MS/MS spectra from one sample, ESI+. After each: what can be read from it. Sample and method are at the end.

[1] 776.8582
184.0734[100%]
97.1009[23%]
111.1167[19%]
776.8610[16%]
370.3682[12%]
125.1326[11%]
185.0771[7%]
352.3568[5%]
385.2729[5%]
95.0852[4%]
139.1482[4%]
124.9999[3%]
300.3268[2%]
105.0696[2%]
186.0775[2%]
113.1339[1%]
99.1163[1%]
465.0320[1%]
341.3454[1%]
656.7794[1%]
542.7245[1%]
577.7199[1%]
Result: Fragments with one fitting formula: 125.1326 C9H17+, 111.1167 C8H15+, 97.1009 C7H13+. Elutes at 4373 s.

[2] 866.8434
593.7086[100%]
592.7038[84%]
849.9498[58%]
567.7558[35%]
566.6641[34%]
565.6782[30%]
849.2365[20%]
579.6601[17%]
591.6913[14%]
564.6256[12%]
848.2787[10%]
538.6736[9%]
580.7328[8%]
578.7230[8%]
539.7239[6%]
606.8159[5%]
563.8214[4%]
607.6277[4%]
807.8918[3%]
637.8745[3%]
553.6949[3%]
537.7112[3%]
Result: Best ion formula, uncertain: C55H110NO5+. What was isolated is the M+2 isotope of that ion. Elutes at 4377 s.

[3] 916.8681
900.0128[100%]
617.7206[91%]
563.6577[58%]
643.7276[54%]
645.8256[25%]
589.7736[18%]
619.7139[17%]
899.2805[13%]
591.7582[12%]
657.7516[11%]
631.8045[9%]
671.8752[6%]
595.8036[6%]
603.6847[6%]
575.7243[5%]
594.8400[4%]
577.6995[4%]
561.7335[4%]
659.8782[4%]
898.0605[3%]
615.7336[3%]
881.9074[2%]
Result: Best ion formula, uncertain: C59H114NO5+. This scan alone may not settle the call. Elutes at 4381 s.

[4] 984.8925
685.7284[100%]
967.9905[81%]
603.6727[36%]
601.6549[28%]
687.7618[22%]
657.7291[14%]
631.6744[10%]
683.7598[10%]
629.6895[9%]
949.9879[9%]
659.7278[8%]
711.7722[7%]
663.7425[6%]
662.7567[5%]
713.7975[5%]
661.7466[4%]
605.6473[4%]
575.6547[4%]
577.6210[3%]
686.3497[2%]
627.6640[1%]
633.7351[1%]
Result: Best ion formula, uncertain: C63H118NO6+. This scan alone may not settle the call. Elutes at 4357 s.

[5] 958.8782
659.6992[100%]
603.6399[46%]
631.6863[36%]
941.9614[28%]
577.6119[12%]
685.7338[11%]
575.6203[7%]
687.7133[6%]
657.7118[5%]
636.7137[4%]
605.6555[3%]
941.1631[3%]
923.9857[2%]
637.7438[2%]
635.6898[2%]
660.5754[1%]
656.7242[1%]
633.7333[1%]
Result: Best ion formula, uncertain: C61H116NO6+. This scan alone may not settle the call. Elutes at 4349 s.

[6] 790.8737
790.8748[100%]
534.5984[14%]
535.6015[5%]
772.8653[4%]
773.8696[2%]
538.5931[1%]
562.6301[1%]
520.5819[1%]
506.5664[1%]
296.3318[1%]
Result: Tentatively N,N-dioctadecyloctadecan-1-amine oxide, CCCCCCCCCCCCCCCCCC[N+]([O-])(CCCCCCCCCCCCCCCCCC)CCCCCCCCCCCCCCCCCC or a related isomer (C54H111NO, [M+H]+). Confidence 0.60. Elutes at 4359 s.
Possible structures for C54H111NO [M+H]+ (probability): N,N-dioctadecyloctadecan-1-amine oxide, CCCCCCCCCCCCCCCCCC[N+]([O-])(CCCCCCCCCCCCCCCCCC)CCCCCCCCCCCCCCCCCC 0.60 | something else 0.40
Peak formulas, by exact mass: 296.3318: C20H42N+ | 506.5664: C35H72N+ | 520.5819: C36H74N+ | 534.5984: C37H76N+ | 538.5931: C36H76NO+ | 562.6301: C39H80N+ | 772.8653: C54H110N+ loss of H2O | 790.8748: C54H112NO+ (precursor)

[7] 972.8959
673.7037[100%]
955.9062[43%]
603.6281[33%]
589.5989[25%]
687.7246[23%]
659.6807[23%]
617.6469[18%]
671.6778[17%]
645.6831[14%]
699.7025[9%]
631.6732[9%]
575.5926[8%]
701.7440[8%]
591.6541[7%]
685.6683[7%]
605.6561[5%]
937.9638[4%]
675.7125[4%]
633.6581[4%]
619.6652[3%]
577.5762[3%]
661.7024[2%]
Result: Best ion formula, uncertain: C62H118NO6+. Elutes at 4371 s.

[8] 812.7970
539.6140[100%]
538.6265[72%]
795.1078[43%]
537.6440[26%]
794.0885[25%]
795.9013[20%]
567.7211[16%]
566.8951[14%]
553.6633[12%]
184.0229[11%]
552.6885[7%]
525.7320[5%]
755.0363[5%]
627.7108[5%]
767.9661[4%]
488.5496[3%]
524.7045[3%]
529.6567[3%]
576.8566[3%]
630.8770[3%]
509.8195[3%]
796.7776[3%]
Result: Best ion formula, uncertain: C51H104NO5+. What was isolated is the M+2 isotope of that ion. Elutes at 4346 s.

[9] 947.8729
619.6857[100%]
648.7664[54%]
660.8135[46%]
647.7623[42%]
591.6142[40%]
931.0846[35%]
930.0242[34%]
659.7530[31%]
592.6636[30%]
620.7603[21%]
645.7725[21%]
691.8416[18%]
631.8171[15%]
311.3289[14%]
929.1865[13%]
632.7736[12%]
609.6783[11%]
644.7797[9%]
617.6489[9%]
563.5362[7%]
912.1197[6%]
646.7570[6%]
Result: Best ion formula, uncertain: C59H115N2O6+. This ion alone may not settle the call. Elutes at 4355 s.

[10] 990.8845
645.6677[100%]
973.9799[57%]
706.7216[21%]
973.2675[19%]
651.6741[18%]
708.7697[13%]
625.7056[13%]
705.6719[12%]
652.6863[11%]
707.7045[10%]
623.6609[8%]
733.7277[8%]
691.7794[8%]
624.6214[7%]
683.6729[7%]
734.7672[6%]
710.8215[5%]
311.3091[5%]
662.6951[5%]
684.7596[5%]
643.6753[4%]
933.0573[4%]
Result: Best ion formula, uncertain: C65H116NO5+. This scan alone may not settle the call. Elutes at 4366 s.

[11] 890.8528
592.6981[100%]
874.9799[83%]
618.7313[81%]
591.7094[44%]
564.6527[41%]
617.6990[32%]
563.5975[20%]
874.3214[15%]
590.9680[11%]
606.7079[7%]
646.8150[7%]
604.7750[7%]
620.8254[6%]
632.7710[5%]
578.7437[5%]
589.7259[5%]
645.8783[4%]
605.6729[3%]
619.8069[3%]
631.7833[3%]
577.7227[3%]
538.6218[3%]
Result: Best ion formula, uncertain: C57H112NO5+. Elutes at 4376 s.

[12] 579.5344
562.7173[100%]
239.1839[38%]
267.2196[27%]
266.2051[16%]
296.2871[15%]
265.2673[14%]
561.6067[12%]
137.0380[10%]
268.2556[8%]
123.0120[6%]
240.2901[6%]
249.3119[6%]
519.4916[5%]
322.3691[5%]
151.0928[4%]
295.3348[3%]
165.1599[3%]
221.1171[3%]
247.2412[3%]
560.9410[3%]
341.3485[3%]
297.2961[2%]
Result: Ion formula C37H71O4+; adduct and structure open. This scan alone may not settle the call. Elutes at 4372 s.

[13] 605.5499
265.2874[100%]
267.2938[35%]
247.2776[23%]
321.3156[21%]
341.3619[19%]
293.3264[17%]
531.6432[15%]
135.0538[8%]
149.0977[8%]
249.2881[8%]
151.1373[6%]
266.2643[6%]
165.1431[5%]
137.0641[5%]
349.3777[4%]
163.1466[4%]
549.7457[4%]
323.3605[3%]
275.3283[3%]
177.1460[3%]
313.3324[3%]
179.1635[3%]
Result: Best ion formula, uncertain: C39H73O4+. Elutes at 4353 s.

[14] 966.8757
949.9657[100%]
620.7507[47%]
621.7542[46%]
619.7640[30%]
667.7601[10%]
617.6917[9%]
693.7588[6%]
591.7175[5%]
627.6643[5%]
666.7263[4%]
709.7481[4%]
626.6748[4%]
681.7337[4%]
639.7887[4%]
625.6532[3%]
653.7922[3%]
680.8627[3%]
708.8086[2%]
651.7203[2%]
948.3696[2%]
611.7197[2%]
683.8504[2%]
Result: Best ion formula, uncertain: C63H114NO5+. What was isolated is the M+2 isotope of that ion. Elutes at 4365 s.

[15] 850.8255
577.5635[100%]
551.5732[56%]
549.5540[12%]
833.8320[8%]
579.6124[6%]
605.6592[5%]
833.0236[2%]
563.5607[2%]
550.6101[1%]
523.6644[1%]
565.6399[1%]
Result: Best ion formula, uncertain: C54H108NO5+. This scan alone may not settle the call. Elutes at 4360 s.

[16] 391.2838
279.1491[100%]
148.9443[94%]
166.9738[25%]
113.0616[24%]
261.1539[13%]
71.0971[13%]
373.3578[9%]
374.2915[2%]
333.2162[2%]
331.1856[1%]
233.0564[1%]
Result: Best ion formula, uncertain: C24H39O4+. This scan alone may not settle the call. Much of the strong signal is not assigned to this ion. Elutes at 4367 s.

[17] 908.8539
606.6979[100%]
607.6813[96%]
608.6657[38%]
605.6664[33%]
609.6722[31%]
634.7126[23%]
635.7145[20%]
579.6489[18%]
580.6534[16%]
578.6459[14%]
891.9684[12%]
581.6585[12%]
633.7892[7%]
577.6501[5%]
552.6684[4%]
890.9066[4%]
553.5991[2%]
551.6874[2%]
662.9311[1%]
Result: Best ion formula, uncertain: C57H112NO6+. What was isolated is the M+2 isotope of that ion. Elutes at 4349 s.

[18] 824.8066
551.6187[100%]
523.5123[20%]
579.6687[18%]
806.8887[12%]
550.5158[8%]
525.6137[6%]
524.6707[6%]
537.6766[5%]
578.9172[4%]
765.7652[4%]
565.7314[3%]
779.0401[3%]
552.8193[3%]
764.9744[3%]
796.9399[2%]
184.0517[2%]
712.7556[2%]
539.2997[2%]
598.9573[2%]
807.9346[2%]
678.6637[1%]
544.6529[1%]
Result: Best ion formula, uncertain: C52H106NO5+. This scan alone may not settle the call. Elutes at 4368 s.

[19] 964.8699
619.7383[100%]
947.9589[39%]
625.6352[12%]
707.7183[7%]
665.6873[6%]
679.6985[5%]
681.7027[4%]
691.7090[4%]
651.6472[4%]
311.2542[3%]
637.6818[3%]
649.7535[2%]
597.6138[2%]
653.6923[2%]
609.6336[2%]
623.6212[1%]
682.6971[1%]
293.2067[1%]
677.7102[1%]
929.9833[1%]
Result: Ion formula C63H114NO5+; adduct and structure open. This scan alone may not settle the call. Elutes at 4361 s.

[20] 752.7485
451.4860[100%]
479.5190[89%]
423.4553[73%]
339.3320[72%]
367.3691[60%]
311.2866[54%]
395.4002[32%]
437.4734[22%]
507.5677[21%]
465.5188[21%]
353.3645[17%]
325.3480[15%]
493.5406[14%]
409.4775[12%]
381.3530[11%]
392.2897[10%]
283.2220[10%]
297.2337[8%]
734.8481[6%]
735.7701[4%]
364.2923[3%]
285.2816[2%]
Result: Best ion formula, uncertain: C48H98NO4+. Elutes at 4350 s.
Peak formulas, by exact mass: 381.3530: C28H45+ | 409.4775: C29H61+ | 423.4553: C29H59O+ | 437.4734: C30H61O+ | 451.4860: C31H63O+ | 479.5190: C33H67O+

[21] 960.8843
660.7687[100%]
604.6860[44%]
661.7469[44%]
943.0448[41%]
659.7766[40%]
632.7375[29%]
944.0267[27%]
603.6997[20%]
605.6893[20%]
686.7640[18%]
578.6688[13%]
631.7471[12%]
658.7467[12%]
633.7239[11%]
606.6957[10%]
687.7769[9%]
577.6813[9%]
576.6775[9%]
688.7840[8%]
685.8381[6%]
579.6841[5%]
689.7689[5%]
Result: Ion formula C61H116NO6+; adduct and structure open. What was isolated is the M+2 isotope of that ion. Elutes at 4354 s.

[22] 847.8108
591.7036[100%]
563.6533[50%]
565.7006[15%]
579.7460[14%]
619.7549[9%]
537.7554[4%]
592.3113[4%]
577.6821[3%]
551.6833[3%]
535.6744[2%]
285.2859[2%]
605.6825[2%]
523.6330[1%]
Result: Best ion formula, uncertain: C55H107O5+. This scan alone may not settle the call. Elutes at 4380 s.

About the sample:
Sample origin: Homo sapiens
MS platform: LTQ Orbitrap Velos
Preparation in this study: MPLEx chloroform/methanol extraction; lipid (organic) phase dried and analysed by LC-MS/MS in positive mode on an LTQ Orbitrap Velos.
Sample metadata: method: lipidomics, positive mode; material: Calu-3 2B4 cells; treatment: icMERS-CoV infection; time: 12 hours
Study: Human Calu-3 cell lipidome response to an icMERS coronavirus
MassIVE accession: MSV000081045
